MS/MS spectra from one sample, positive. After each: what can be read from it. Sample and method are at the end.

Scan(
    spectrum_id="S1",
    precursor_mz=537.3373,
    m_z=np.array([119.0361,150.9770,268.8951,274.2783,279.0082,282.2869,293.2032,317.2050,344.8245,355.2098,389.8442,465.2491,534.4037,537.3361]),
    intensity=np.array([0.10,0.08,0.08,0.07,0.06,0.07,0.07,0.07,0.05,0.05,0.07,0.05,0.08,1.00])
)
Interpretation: Tentative composition C25H49N2O10+. This ion alone may not settle the call. Retention 360 s.

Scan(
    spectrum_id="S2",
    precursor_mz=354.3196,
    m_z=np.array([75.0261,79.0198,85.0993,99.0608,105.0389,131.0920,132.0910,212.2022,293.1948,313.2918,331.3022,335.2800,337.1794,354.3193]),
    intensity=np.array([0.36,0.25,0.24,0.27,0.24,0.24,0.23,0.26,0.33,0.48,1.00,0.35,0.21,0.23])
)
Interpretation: Unassigned. Retention 397 s.

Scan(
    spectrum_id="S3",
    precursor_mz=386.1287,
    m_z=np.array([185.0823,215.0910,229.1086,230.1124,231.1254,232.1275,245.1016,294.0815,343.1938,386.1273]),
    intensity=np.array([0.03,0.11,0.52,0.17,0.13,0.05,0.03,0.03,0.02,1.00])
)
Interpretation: Tentative composition C18H20N5O3S+. (p = 0.68). Retention 286 s.
Possible structures for C18H19N5O3S [M+H]+ (probability): Nc1ccc(S(=O)(=O)Nc2nc3ccccc3nc2N2CCOCC2)cc1 (0.24) | not listed (0.76)
Peaks: m/z 386.1273 precursor | m/z 245.1016 C12H13N4O2+ | m/z 231.1254 C14H17NO2+• | m/z 229.1086 C12H13N4O+ | m/z 215.0910 C11H11N4O+ | m/z 185.0823 C10H9N4+

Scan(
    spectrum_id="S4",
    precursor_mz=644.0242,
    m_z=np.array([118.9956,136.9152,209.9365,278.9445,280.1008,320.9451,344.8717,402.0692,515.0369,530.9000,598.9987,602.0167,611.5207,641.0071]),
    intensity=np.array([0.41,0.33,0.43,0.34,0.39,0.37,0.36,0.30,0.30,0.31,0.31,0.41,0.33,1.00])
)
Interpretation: Unknown. Retention 220 s.

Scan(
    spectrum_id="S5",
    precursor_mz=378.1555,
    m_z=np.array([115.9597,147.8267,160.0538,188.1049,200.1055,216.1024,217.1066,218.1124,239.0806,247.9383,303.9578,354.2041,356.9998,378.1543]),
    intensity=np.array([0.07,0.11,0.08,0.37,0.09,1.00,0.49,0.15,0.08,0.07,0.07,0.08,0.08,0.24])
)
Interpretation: Tentative composition C19H24NO7+. A better scan would help confirm this. (p = 0.70). Retention 218 s.
Peaks: m/z 378.1543 precursor | m/z 216.1024 C13H14NO2+ | m/z 200.1055 C13H14NO+

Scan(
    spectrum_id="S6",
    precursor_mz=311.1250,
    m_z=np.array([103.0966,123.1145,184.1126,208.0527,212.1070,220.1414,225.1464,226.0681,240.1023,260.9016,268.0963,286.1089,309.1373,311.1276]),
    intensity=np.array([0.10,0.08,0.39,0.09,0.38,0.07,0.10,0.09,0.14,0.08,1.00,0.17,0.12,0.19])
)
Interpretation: Small ions: 103.0966 C3H11N4+. Ranked ion formulas (unconfirmed): C15H15N6O2+, score 0.10. Retention 295 s.

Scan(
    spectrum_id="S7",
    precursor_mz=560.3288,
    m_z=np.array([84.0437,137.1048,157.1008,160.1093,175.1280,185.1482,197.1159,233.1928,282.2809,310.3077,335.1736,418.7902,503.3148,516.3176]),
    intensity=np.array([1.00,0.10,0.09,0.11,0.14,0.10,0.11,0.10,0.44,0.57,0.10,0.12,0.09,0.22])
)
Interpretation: Small ions: 157.1008 C12H13+, 84.0437 C4H6NO+. Possible markers: 84.0437 (glutamate or glutamine fragment). Retention 531 s.

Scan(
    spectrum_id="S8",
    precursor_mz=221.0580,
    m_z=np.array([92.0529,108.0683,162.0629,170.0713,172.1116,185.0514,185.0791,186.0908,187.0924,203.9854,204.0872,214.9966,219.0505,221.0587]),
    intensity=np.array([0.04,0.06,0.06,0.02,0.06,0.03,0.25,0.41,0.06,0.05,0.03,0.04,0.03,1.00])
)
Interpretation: C10H10ClN4+; most likely C10H9ClN4 as [M+H]+. No structure assigned. A better scan would help confirm this. (p = 0.90). Retention 166 s.
Peaks: m/z 221.0587 precursor | m/z 186.0908 C10H10N4+• | m/z 170.0713 C10H8N3+ | m/z 108.0683 C6H8N2+•

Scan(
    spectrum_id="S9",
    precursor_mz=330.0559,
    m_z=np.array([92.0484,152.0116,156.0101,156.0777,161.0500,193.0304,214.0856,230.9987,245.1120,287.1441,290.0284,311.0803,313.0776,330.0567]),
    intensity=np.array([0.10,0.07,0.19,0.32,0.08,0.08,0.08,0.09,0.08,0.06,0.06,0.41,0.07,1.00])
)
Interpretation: No confident match or formula. Retention 206 s.

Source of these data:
Study organism: Homo sapiens
Instrument: maXis
Study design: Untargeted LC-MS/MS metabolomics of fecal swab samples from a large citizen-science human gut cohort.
Project: AmericanGut3K dataset
